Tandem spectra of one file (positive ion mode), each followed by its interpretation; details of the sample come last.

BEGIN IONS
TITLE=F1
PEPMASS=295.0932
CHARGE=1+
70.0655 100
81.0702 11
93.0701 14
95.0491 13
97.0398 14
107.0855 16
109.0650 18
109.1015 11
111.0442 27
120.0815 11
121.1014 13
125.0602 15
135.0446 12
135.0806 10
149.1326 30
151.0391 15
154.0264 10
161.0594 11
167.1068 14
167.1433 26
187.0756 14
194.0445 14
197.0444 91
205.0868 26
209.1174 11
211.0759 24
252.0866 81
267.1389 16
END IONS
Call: Tentative formulas, best first: C13H15N2O6+, score 0.16. Losses from the precursor: HNCO to 252.0866. By mass alone: 135.0806 C9H11O+, 125.0602 C7H9O2+, 121.1014 C9H13+, 111.0442 C6H7O2+, 109.1015 C8H13+, 109.0650 C7H9O+, 107.0855 C8H11+, 97.0398 C4H5N2O+, 95.0491 C6H7O+, 93.0701 C7H9+, 81.0702 C6H9+, 70.0655 C4H8N+. Often a marker: 70.0655 (proline immonium); isomers are possible. Retention time: 2.3 min.

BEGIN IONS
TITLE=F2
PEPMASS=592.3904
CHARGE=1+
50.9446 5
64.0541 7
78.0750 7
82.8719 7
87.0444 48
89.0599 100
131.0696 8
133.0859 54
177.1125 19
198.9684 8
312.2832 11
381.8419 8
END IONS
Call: Ion C26H58NO13+, likely [M+NH4]+ of C26H54O13; structure open. Likely class: Organooxygen compounds. (p = 0.80). Retention time: 3.2 min.
Peak formulas, by exact mass: m/z 87.0444 C4H7O2+; m/z 89.0599 C4H9O2+; m/z 131.0696 C6H11O3+; m/z 133.0859 C6H13O3+; m/z 177.1125 C8H17O4+
Structure candidates for C26H54O13 [M+NH4]+, most likely first: CCOCCOCCOCCOCCOCCOCCOCCOCCOCCOCCOCCOCCO, p=0.16; OCCOCCOCCOCCOCCOCCCCOCCOCCOCCOCCOCCOCCO, p=0.09; none of these, p=0.75

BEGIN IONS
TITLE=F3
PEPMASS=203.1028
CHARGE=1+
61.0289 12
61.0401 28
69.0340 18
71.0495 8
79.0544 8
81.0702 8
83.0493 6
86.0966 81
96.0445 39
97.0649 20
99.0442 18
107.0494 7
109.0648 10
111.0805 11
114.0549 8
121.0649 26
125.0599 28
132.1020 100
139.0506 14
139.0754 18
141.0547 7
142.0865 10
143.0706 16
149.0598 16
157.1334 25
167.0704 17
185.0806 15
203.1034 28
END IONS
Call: Ion formula probably C8H15N2O4+. (p = 0.83). Retention time: 0.5 min.
Peak formulas, by exact mass: m/z 61.0289 C2H5O2+ (C6H10N2O2 lost); m/z 69.0340 C4H5O+ (C4H10N2O3 lost); m/z 71.0495 C4H7O+ (C4H8N2O3 lost); m/z 79.0544 C6H7+ (C2H8N2O4 lost); m/z 81.0702 C6H9+ (C2H6N2O4 lost); m/z 83.0493 C5H7O+ (C3H8N2O3 lost); m/z 86.0966 C5H12N+ (C3H3NO4 lost); m/z 96.0445 C5H6NO+ (C3H9NO3 lost); m/z 97.0649 C6H9O+ (C2H6N2O3 lost); m/z 99.0442 C5H7O2+ (C3H8N2O2 lost); m/z 107.0494 C7H7O+ (CH8N2O3 lost); m/z 109.0648 C7H9O+ (CH6N2O3 lost); m/z 111.0805 C7H11O+ (CH4N2O3 lost); m/z 114.0549 C5H8NO2+ (C3H7NO2 lost); m/z 125.0599 C7H9O2+ (CH6N2O2 lost); m/z 132.1020 C6H14NO2+ (C2HNO2 lost); m/z 139.0506 C6H7N2O2+ (C2H8O2 lost); m/z 141.0547 C7H9O3+ (CH6N2O lost); m/z 142.0865 C7H12NO2+ (CH3NO2 lost); m/z 143.0706 C7H11O3+ (CH4N2O lost); m/z 203.1034 precursor

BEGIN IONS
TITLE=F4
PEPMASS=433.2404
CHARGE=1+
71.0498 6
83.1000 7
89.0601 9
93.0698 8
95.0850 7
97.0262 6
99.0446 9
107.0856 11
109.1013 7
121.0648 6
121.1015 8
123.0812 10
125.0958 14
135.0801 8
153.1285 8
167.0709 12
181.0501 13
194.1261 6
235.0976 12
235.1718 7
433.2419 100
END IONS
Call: Ion C19H38NaO9+, likely [M+Na]+ of C19H38O9; structure open. This ion alone may not settle the call. (p = 0.83). Retention time: 3.3 min.
Peak formulas, by exact mass: m/z 71.0498 C4H7O+; m/z 89.0601 C4H9O2+; m/z 93.0698 C7H9+; m/z 95.0850 C7H11+; m/z 97.0262 C3H6NaO2+; m/z 99.0446 C5H7O2+; m/z 107.0856 C8H11+; m/z 109.1013 C8H13+; m/z 121.0648 C8H9O+; m/z 121.1015 C9H13+; m/z 123.0812 C8H11O+; m/z 125.0958 C8H13O+; m/z 135.0801 C9H11O+; m/z 153.1285 C10H17O+; m/z 167.0709 C9H11O3+; m/z 181.0501 C9H9O4+; m/z 235.0976 C13H15O4+ (C6H23NaO5 lost); m/z 433.2419 precursor

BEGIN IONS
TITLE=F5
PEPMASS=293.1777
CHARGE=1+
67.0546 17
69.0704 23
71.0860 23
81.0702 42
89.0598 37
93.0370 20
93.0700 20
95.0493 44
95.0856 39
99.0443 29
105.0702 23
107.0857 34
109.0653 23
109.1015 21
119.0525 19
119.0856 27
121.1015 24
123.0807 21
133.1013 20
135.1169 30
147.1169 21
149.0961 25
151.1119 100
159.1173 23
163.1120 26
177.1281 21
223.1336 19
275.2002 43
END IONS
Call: By mass alone: 159.1173 C12H15+, 147.1169 C11H15+, 135.1169 C10H15+, 133.1013 C10H13+, 121.1015 C9H13+, 119.0856 C9H11+, 109.1015 C8H13+, 107.0857 C8H11+, 105.0702 C8H9+, 95.0856 C7H11+, 93.0700 C7H9+, 89.0598 C4H9O2+, 81.0702 C6H9+, 71.0860 C5H11+, 69.0704 C5H9+, 67.0546 C5H7+. Often a marker: 89.0598 (polyethylene glycol unit); isomers are possible. Retention time: 4.6 min.

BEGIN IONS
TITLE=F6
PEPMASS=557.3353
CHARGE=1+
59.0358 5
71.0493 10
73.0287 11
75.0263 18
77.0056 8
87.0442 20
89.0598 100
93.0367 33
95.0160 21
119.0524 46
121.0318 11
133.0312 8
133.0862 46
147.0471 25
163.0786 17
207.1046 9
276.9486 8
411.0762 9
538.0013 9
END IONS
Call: By mass alone: 133.0862 C6H13O3+, 89.0598 C4H9O2+, 87.0442 C4H7O2+, 73.0287 C3H5O2+, 71.0493 C4H7O+. Often a marker: 133.0862 (polyethylene glycol unit), 89.0598 (polyethylene glycol unit); isomers are possible. Retention time: 6.6 min.

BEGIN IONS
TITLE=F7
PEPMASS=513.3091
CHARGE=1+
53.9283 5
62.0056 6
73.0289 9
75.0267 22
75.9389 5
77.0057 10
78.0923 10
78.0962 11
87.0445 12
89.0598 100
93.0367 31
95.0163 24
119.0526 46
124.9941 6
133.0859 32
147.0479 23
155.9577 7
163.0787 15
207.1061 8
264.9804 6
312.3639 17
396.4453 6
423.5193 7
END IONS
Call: Tentative formulas, best first: C24H49O9S+, score 0.64. The first would be C24H48O9S as [M+H]+. If C24H49O9S+: fragments: 207.1061 C9H19O3S+, 163.0787 C7H15O2S+, 147.0479 C6H11O2S+, 133.0859 C6H13O3+, 119.0526 C5H11OS+, 95.0163 C2H7O2S+, 93.0367 C3H9OS+, 89.0598 C4H9O2+, 87.0445 C4H7O2+, 77.0057 C2H5OS+, 75.0267 C3H7S+, 73.0289 C3H5O2+. Retention time: 6.6 min.

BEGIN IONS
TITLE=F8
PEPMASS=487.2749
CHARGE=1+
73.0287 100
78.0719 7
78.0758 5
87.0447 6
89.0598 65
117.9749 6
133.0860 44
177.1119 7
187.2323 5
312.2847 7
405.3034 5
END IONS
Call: Ion formula probably C21H43O12+. (p = 0.54). Retention time: 2.8 min.
Peak formulas, by exact mass: m/z 73.0287 C3H5O2+; m/z 87.0447 C4H7O2+; m/z 89.0598 C4H9O2+; m/z 133.0860 C6H13O3+; m/z 177.1119 C8H17O4+
Structure candidates for C21H42O12 [M+H]+, most likely first: O=COCCOCCOCCOCCOCCOCCOCCOCCOCCOCCO (in silico), p=0.14; none of these, p=0.86

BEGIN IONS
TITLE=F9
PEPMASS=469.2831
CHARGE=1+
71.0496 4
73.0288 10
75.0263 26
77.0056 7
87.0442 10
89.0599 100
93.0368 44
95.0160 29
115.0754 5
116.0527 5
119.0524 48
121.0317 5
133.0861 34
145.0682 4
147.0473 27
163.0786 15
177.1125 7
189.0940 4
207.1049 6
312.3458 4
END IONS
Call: Tentative formulas, best first: C22H45O8S+, score 0.12. By mass alone: 133.0861 C6H13O3+, 115.0754 C6H11O2+, 89.0599 C4H9O2+, 87.0442 C4H7O2+, 73.0288 C3H5O2+. Often a marker: 133.0861 (polyethylene glycol unit), 89.0599 (polyethylene glycol unit); isomers are possible. Retention time: 4.5 min.

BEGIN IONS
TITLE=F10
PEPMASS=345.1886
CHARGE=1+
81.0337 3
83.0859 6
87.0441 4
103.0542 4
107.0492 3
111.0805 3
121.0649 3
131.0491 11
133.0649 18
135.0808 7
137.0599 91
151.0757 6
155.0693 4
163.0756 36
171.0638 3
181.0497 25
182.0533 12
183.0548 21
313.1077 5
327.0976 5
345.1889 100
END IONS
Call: Ion C15H30NaO7+, likely [M+Na]+ of C15H30O7; structure open. This ion alone may not settle the call. (p = 0.89). Retention time: 3.1 min.
Peak formulas, by exact mass: m/z 83.0859 C6H11+; m/z 103.0542 C8H7+; m/z 131.0491 C9H7O+; m/z 133.0649 C9H9O+; m/z 135.0808 C9H11O+; m/z 137.0599 C8H9O2+; m/z 151.0757 C9H11O2+ (C6H19NaO5 lost); m/z 163.0756 C10H11O2+ (C5H19NaO5 lost); m/z 345.1889 precursor

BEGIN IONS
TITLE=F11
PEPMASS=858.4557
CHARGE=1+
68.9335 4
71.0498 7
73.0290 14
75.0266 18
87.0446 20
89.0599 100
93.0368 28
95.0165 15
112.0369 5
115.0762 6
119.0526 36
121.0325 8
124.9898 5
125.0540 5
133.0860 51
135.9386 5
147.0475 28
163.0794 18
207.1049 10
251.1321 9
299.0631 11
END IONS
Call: By mass alone: 133.0860 C6H13O3+, 89.0599 C4H9O2+, 87.0446 C4H7O2+. Often a marker: 133.0860 (polyethylene glycol unit), 89.0599 (polyethylene glycol unit); isomers are possible. Retention time: 5.3 min.

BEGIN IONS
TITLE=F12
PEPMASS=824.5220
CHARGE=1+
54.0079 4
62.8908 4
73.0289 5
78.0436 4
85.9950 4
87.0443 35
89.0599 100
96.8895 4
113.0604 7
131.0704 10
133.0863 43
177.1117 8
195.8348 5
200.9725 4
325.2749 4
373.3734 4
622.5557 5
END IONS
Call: Ion formula probably C37H78NO18+. (p = 0.51). Retention time: 3.6 min.
Peak formulas, by exact mass: m/z 73.0289 C3H5O2+; m/z 87.0443 C4H7O2+; m/z 89.0599 C4H9O2+; m/z 113.0604 C6H9O2+; m/z 131.0704 C6H11O3+; m/z 133.0863 C6H13O3+; m/z 177.1117 C8H17O4+; m/z 325.2749 C20H37O3+

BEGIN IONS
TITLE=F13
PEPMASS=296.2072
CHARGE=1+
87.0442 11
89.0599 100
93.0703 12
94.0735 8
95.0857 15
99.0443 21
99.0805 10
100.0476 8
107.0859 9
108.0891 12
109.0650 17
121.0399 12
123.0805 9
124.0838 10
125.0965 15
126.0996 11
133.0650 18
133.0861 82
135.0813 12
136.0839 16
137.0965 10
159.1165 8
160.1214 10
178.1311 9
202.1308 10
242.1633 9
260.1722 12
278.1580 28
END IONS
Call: Tentative formulas, best first: C13H30NO6+, score 0.33. By mass alone: 133.0861 C6H13O3+, 95.0857 C7H11+, 93.0703 C7H9+, 89.0599 C4H9O2+, 87.0442 C4H7O2+. Often a marker: 133.0861 (polyethylene glycol unit), 89.0599 (polyethylene glycol unit); isomers are possible. Retention time: 3.0 min.

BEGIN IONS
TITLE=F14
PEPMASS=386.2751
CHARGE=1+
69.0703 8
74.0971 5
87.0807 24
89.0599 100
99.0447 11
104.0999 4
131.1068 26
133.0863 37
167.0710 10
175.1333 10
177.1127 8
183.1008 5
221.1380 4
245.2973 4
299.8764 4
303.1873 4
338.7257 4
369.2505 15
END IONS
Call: [M+NH4]+ of C17H36O8; best candidate, uncertain: CCCOCCOCCOCCOCCOCCOCCOCCO. Likely class: Organooxygen compounds. (p = 0.62). Retention time: 3.0 min.
Peak formulas, by exact mass: m/z 69.0703 C5H9+; m/z 87.0807 C5H11O+; m/z 89.0599 C4H9O2+; m/z 99.0447 C5H7O2+; m/z 131.1068 C7H15O2+; m/z 133.0863 C6H13O3+; m/z 167.0710 C9H11O3+; m/z 175.1333 C9H19O3+; m/z 177.1127 C8H17O4+; m/z 183.1008 C10H15O3+
Structure candidates for C17H36O8 [M+NH4]+, most likely first: CCCOCCOCCOCCOCCOCCOCCOCCO, p=0.62; CC(C)OCCOCCOCCOCCOCCOCCOCCO, p=0.06; none of these, p=0.32

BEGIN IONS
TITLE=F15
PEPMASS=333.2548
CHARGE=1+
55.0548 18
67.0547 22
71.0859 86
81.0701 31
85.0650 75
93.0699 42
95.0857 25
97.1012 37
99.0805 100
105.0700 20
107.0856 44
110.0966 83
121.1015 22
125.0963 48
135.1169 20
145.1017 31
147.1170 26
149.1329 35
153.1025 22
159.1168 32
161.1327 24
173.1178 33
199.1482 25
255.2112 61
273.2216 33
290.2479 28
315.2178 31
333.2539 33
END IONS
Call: Tentative formulas, best first: C20H33N2O2+, score 0.15. Losses from the precursor: HNCO to 290.2479. By mass alone: 161.1327 C12H17+, 159.1168 C12H15+, 153.1025 C8H13N2O+, 149.1329 C11H17+, 147.1170 C11H15+, 145.1017 C11H13+, 135.1169 C10H15+, 125.0963 C8H13O+, 121.1015 C9H13+, 110.0966 C7H12N+, 107.0856 C8H11+, 105.0700 C8H9+, 99.0805 C6H11O+, 97.1012 C7H13+, 95.0857 C7H11+, 93.0699 C7H9+, 85.0650 C5H9O+, 81.0701 C6H9+, 71.0859 C5H11+, 67.0547 C5H7+, 55.0548 C4H7+. Retention time: 4.6 min.

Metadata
Source: Homo sapiens
Acquired on: Q Exactive
Sample metadata: material: skin swab
Project: Pharm vs Control Skin study
Keywords: Skin, Metabolomics, Drugs
